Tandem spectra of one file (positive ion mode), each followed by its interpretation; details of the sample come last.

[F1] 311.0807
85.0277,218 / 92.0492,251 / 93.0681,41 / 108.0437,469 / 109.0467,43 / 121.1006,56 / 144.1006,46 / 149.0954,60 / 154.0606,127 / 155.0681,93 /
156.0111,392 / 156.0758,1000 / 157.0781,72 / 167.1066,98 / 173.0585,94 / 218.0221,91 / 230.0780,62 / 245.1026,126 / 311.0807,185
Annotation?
Likely Sulfadimethoxine, COc1cc(NS(=O)(=O)c2ccc(N)cc2)nc(OC)n1 (C12H14N4O4S, [M+H]+). Class: Benzene and substituted derivatives. Retention 3.8 min.
Ranked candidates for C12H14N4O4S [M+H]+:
  0.76 Sulfadimethoxine, COc1cc(NS(=O)(=O)c2ccc(N)cc2)nc(OC)n1
  0.09 sulphamoprine, COc1cc(OC)nc(NS(=O)(=O)c2ccc(N)cc2)n1
  0.05 Sulfadoxine, COc1ncnc(NS(=O)(=O)c2ccc(N)cc2)c1OC
  0.10 other
Fragment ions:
  311.0807 precursor
  245.1026 C12H13N4O2+ loss of H2O2S
  218.0221 C6H8N3O4S+ loss of C6H7N
  167.1066 C10H15O2+ loss of C2N4O2S
  156.0758 C6H10N3O2+ loss of C6H5NO2S
  156.0111 C6H6NO2S+ loss of C6H9N3O2
  154.0606 C6H8N3O2+ loss of C6H7NO2S
  149.0954 C10H13O+ loss of C2H2N4O3S
  121.1006 C9H13+ loss of C3H2N4O4S
  108.0437 C6H6NO+
  92.0492 C6H6N+
  85.0277 C4H5O2+

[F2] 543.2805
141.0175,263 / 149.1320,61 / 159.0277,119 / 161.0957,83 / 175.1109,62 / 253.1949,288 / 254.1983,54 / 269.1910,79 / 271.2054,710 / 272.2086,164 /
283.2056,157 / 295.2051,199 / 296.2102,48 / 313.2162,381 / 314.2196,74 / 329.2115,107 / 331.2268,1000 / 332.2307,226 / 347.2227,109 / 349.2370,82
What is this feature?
[M+H]+ of C27H42O11; a weak lead is Cortolone-3-glucuronide, CC12CC(OC3OC(C(=O)O)C(O)C(O)C3O)CCC1CCC1C2C(=O)CC2(C)C1CCC2(O)C(O)CO or something close to it. Retention 3.9 min.
Ranked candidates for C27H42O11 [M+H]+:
  0.23 CC12CCC(OC3OC(C(=O)O)C(O)C(O)C3O)CC1CCC1C2C(=O)CC2(C)C1CCC2(O)C(O)CO
  0.13 Cortolone-3-glucuronide, CC12CC(OC3OC(C(=O)O)C(O)C(O)C3O)CCC1CCC1C2C(=O)CC2(C)C1CCC2(O)C(O)CO
  0.05 CC12CCC(O)CC1CCC1C2C(O)CC2(C)C1CCC2(O)C(=O)COC1OC(C(=O)O)C(O)C(O)C1O
  0.59 other
Fragment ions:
  349.2370 C21H33O4+ loss of C6H10O7
  331.2268 C21H31O3+
  313.2162 C21H29O2+
  295.2051 C21H27O+
  283.2056 C20H27O+
  271.2054 C19H27O+
  253.1949 C19H25+
  175.1109 C12H15O+
  161.0957 C11H13O+
  159.0277 C6H7O5+
  149.1320 C11H17+
  141.0175 C6H5O4+

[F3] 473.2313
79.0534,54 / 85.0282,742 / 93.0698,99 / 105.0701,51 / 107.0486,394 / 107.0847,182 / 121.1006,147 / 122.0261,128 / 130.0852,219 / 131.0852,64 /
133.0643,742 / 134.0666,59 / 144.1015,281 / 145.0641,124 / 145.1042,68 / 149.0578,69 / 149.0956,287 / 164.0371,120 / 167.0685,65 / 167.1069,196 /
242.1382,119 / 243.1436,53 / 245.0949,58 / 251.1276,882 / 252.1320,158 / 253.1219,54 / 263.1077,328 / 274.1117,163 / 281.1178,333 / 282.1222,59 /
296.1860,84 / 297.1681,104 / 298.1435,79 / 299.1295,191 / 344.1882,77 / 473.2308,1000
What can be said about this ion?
Small ions: 149.0956 C10H13O+, 144.1015 C7H14NO2+, 131.0852 C10H11+, 121.1006 C9H13+, 107.0847 C8H11+, 105.0701 C8H9+, 93.0698 C7H9+, 85.0282 C4H5O2+, 79.0534 C6H7+. Retention 3.7 min.

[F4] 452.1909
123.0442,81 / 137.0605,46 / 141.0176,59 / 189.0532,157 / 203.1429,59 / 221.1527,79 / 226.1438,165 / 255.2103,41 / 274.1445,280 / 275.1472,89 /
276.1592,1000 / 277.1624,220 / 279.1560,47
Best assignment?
Tentative composition C22H30NO9+. A better scan would help confirm this. Retention 3.7 min.
Fragment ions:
  279.1560 C16H23O4+ loss of C6H7NO5
  276.1592 C16H22NO3+ loss of C6H8O6
  255.2103 C19H27+ loss of C3H3NO9
  226.1438 C12H20NO3+
  221.1527 C14H21O2+
  203.1429 C14H19O+
  189.0532 C11H9O3+
  141.0176 C6H5O4+
  123.0442 C7H7O2+

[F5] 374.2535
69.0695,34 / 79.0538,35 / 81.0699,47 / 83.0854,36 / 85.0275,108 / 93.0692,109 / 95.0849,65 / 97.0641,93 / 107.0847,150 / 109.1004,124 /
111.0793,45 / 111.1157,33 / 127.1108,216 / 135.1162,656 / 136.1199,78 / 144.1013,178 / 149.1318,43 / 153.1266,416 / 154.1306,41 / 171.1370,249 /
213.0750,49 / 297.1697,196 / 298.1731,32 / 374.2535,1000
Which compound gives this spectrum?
Ion C19H36NO6+, likely [M+H]+ of C19H35NO6; structure open. Retention 3.7 min.
Ranked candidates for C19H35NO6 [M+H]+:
  0.12 CCCCCC(O)C1CCC(CC(=O)OC(CC(=O)[O-])C[N+](C)(C)C)O1 (in silico)
  0.88 other
Fragment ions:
  374.2535 precursor
  297.1697 C16H25O5+ loss of C3H11NO
  171.1370 C10H19O2+
  153.1266 C10H17O+
  149.1318 C11H17+
  144.1013 C7H14NO2+
  135.1162 C10H15+
  127.1108 C8H15O+
  111.1157 C8H15+
  111.0793 C7H11O+
  109.1004 C8H13+
  107.0847 C8H11+
  97.0641 C6H9O+
  95.0849 C7H11+
  93.0692 C7H9+
  85.0275 C4H5O2+
  83.0854 C6H11+
  81.0699 C6H9+
  79.0538 C6H7+
  69.0695 C5H9+

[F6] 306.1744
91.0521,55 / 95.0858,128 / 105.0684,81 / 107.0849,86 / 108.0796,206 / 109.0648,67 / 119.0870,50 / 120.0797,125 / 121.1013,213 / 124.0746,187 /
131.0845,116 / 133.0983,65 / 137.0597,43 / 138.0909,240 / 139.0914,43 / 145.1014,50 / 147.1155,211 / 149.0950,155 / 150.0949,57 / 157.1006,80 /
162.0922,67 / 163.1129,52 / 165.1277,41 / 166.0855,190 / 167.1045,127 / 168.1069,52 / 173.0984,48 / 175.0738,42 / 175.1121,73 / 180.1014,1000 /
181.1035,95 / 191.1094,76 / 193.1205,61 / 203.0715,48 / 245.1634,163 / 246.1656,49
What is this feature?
Tentative composition C14H28NO4S+. A better scan would help confirm this. Retention 3.7 min.
Fragment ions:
  203.0715 C9H15O3S+ loss of C5H13NO
  193.1205 C12H17O2+ loss of C2H11NO2S
  191.1094 C9H19O2S+ loss of C5H9NO2
  173.0984 C9H17OS+ loss of C5H11NO3
  166.0855 C9H12NO2+ loss of C5H16O2S
  157.1006 C12H13+ loss of C2H15NO4S
  149.0950 C10H13O+ loss of C4H15NO3S
  147.1155 C11H15+ loss of C3H13NO4S
  137.0597 C8H9O2+ loss of C6H19NO2S
  131.0845 C10H11+ loss of C4H17NO4S
  121.1013 C9H13+ loss of C5H15NO4S
  109.0648 C7H9O+ loss of C7H19NO3S
  107.0849 C8H11+ loss of C6H17NO4S
  105.0684 C8H9+
  95.0858 C7H11+

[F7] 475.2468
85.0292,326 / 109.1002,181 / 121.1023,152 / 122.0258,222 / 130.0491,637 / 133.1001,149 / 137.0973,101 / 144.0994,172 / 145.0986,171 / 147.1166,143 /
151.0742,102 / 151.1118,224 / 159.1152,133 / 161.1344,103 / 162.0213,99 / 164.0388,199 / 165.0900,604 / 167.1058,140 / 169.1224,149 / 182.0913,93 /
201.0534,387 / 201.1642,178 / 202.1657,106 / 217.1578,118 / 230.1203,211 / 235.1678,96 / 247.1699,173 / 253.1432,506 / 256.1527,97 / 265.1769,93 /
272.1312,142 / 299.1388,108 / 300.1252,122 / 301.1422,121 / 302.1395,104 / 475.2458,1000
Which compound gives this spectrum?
Ion C22H39N2O7S+, likely [M+H]+ of C22H38N2O7S; structure open. A better scan would help confirm this. Retention 3.9 min.
Ranked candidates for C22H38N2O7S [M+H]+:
  0.11 CCCCCC=CC(CC(=O)OC(CC(=O)[O-])C[N+](C)(C)C)SCC(NC(C)=O)C(=O)O (in silico)
  0.89 other
Fragment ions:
  475.2458 precursor
  302.1395 C14H24NO4S+ loss of C8H15NO3
  301.1422 C10H25N2O6S+ loss of C12H14O
  300.1252 C14H22NO4S+ loss of C8H17NO3
  272.1312 C13H22NO3S+
  265.1769 C16H25O3+
  256.1527 C13H22NO4+
  253.1432 C14H21O4+
  247.1699 C13H27O2S+
  235.1678 C15H23O2+
  230.1203 C11H20NO2S+
  217.1578 C15H21O+
  169.1224 C10H17O2+
  167.1058 C10H15O2+
  165.0900 C10H13O2+
  164.0388 C8H8N2S+•
  162.0213 C5H8NO3S+
  161.1344 C9H21S+
  159.1152 C12H15+
  151.1118 C10H15O+
  151.0742 C9H11O2+
  147.1166 C11H15+
  133.1001 C10H13+
  130.0491 C5H8NO3+
  122.0258 C3H8NO2S+
  109.1002 C8H13+

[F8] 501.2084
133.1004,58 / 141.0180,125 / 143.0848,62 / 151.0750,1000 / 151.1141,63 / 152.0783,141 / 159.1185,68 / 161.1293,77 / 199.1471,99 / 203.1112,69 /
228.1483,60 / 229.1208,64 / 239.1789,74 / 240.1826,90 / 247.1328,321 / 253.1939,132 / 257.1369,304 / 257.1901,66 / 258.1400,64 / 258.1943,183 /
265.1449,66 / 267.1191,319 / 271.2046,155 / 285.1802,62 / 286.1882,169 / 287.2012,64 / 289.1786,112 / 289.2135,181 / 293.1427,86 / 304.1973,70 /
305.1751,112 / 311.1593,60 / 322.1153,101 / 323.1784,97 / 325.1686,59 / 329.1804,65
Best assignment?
Small ions: 143.0848 C11H11+, 141.0180 C6H5O4+, 133.1004 C10H13+. Retention 3.7 min.

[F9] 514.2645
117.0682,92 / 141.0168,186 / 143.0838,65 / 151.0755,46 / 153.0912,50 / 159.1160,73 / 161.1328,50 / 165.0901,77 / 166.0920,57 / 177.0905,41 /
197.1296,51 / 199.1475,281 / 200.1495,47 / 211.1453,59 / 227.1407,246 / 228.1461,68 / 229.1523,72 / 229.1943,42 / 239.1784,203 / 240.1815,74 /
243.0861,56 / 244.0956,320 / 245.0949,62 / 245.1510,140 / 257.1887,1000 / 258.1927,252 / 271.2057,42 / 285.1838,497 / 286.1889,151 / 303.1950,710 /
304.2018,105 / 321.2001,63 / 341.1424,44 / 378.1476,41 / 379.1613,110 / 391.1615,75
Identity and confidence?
Tentative composition C25H40NO10+. This ion alone may not settle the call. Retention 3.8 min.
Fragment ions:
  379.1613 C19H25NO7+•
  341.1424 C13H25O10+ loss of C12H15N
  304.2018 C19H28O3+•
  303.1950 C19H27O3+
  285.1838 C19H25O2+
  271.2057 C19H27O+
  257.1887 C18H25O+
  245.1510 C16H21O2+
  245.0949 C18H13O+
  244.0956 C14H14NO3+
  243.0861 C11H15O6+
  239.1784 C18H23+
  229.1943 C17H25+
  227.1407 C16H19O+
  199.1475 C15H19+
  177.0905 C11H13O2+
  165.0901 C10H13O2+
  159.1160 C12H15+
  151.0755 C9H11O2+
  143.0838 C11H11+
  141.0168 C6H5O4+

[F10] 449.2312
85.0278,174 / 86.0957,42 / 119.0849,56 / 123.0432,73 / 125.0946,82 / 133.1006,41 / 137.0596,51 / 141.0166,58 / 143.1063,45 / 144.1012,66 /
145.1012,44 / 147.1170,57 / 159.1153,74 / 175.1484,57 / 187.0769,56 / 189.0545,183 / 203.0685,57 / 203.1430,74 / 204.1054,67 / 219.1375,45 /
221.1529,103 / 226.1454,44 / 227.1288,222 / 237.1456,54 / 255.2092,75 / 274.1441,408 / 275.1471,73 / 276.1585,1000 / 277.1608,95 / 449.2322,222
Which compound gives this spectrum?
Small ions: 159.1153 C12H15+, 137.0596 C8H9O2+, 119.0849 C9H11+, 85.0278 C4H5O2+. Retention 3.7 min.

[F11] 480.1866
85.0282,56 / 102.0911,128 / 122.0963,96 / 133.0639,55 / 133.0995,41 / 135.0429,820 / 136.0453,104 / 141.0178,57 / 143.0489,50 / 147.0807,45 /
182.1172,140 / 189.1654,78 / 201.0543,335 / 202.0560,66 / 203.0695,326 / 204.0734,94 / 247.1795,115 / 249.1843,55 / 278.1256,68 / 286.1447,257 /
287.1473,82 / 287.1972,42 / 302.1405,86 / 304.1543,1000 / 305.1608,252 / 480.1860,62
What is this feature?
Neutral losses: C6H8O6 to 304.1543. Small ions: 122.0963 C8H12N+, 102.0911 C5H12NO+, 85.0282 C4H5O2+. Retention 3.8 min.

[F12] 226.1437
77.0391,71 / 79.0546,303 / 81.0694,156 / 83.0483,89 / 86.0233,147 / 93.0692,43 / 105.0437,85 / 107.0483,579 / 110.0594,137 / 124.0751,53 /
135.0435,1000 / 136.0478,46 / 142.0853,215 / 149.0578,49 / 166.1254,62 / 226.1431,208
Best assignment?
Composition C12H20NO3+; not identified further. Retention 3.7 min.
Fragment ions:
  226.1431 precursor
  142.0853 C7H12NO2+ loss of C5H8O
  124.0751 C7H10NO+ loss of C5H10O2
  110.0594 C6H8NO+ loss of C6H12O2
  107.0483 C7H7O+ loss of C5H13NO2
  93.0692 C7H9+ loss of C5H11NO3
  86.0233 C3H4NO2+ loss of C9H16O
  83.0483 C5H7O+ loss of C7H13NO2
  81.0694 C6H9+ loss of C6H11NO3
  79.0546 C6H7+ loss of C6H13NO3
  77.0391 C6H5+ loss of C6H15NO3

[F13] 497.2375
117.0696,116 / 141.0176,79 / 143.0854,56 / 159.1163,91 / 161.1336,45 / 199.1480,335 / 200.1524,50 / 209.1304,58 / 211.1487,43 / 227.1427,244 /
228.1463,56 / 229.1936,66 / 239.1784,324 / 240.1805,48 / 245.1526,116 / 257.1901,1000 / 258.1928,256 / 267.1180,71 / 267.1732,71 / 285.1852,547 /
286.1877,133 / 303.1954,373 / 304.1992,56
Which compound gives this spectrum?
Ion C25H37O10+, likely [M+H]+ of C25H36O10; structure open. Retention 3.7 min.
Fragment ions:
  303.1954 C19H27O3+ loss of C6H10O7
  267.1732 C19H23O+
  257.1901 C18H25O+
  245.1526 C16H21O2+
  239.1784 C18H23+
  229.1936 C17H25+
  227.1427 C16H19O+
  209.1304 C16H17+
  199.1480 C15H19+
  159.1163 C12H15+
  143.0854 C11H11+
  141.0176 C6H5O4+
  117.0696 C9H9+

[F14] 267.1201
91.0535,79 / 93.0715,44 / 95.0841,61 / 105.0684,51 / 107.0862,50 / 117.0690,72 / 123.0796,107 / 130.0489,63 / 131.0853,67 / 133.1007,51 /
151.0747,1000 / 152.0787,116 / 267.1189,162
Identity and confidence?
Ion C12H20NaO5+, likely [M+Na]+ of C12H20O5; structure open. This ion alone may not settle the call. Retention 3.6 min.
Fragment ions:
  267.1189 precursor
  151.0747 C9H11O2+ loss of C3H9NaO3
  133.1007 C10H13+ loss of C2H7NaO5
  131.0853 C10H11+ loss of C2H9NaO5
  123.0796 C8H11O+ loss of C4H9NaO4
  117.0690 C9H9+ loss of C3H11NaO5
  105.0684 C8H9+ loss of C4H11NaO5
  95.0841 C7H11+ loss of C5H9NaO5
  91.0535 C7H7+ loss of C5H13NaO5

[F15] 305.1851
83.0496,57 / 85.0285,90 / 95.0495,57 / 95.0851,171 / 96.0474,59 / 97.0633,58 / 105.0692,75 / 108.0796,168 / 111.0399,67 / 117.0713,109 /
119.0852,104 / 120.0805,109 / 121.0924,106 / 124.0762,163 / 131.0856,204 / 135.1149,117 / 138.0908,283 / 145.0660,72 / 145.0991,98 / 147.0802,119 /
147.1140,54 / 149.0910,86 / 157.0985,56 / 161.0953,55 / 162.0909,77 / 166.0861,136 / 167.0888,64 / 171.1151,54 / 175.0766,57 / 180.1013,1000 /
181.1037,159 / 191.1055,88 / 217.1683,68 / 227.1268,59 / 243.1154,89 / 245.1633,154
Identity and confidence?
Composition C17H25N2O3+; not identified further. A better scan would help confirm this. Retention 3.7 min.
Fragment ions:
  245.1633 C15H21N2O+ loss of C2H4O2
  217.1683 C14H21N2+ loss of C3H4O3
  191.1055 C12H15O2+ loss of C5H10N2O
  180.1013 C10H14NO2+ loss of C7H11NO
  171.1151 C13H15+ loss of C4H10N2O3
  166.0861 C9H12NO2+ loss of C8H13NO
  162.0909 C10H12NO+ loss of C7H13NO2
  161.0953 C11H13O+ loss of C6H12N2O2
  149.0910 C5H13N2O3+ loss of C12H12
  147.0802 C10H11O+ loss of C7H14N2O2
  138.0908 C8H12NO+ loss of C9H13NO2
  131.0856 C10H11+ loss of C7H14N2O3
  120.0805 C8H10N+ loss of C9H15NO3
  119.0852 C9H11+ loss of C8H14N2O3
  108.0796 C7H10N+ loss of C10H15NO3
  105.0692 C8H9+
  97.0633 C6H9O+
  95.0851 C7H11+
  95.0495 C6H7O+
  85.0285 C4H5O2+
  83.0496 C5H7O+

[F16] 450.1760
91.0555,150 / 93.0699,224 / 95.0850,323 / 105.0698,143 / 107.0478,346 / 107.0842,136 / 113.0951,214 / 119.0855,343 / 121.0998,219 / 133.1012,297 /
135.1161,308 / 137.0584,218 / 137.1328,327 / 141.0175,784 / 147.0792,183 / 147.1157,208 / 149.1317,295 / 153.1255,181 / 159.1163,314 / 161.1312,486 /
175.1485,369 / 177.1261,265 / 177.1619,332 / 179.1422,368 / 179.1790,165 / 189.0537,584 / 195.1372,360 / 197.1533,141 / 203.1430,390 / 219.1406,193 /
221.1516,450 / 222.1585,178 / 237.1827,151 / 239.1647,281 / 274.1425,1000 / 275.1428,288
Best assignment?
Ion C22H28NO9+, likely [M+H]+ of C22H27NO9; structure open. A better scan would help confirm this. Retention 3.9 min.
Ranked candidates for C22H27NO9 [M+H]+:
  0.17 O=C(O)C1OC(Oc2cc(C=CC=CC(=O)N3CCCCC3)ccc2O)C(O)C(O)C1O
  0.06 O=C(O)C1OC(Oc2ccc(C=CC=CC(=O)N3CCCCC3)cc2O)C(O)C(O)C1O (in silico)
  0.77 other
Fragment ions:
  275.1428 C20H19O+ loss of C2H9NO8
  274.1425 C16H20NO3+ loss of C6H8O6
  239.1647 C17H21N+•
  221.1516 C14H21O2+
  203.1430 C14H19O+
  197.1533 C12H21O2+
  195.1372 C12H19O2+
  189.0537 C11H9O3+
  179.1790 C13H23+
  179.1422 C12H19O+
  177.1619 C13H21+
  177.1261 C12H17O+
  161.1312 C12H17+
  159.1163 C12H15+
  153.1255 C10H17O+
  149.1317 C11H17+
  147.1157 C11H15+
  147.0792 C10H11O+
  141.0175 C6H5O4+
  137.0584 C8H9O2+
  135.1161 C10H15+
  133.1012 C10H13+
  121.0998 C9H13+
  119.0855 C9H11+
  113.0951 C7H13O+
  107.0842 C8H11+
  107.0478 C7H7O+
  105.0698 C8H9+
  95.0850 C7H11+
  93.0699 C7H9+

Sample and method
Sample origin: Homo sapiens
Acquired on: maXis
Material: urine
Treatment: flash freeze
Dataset: Urine Storage Study 5.16.22
MassIVE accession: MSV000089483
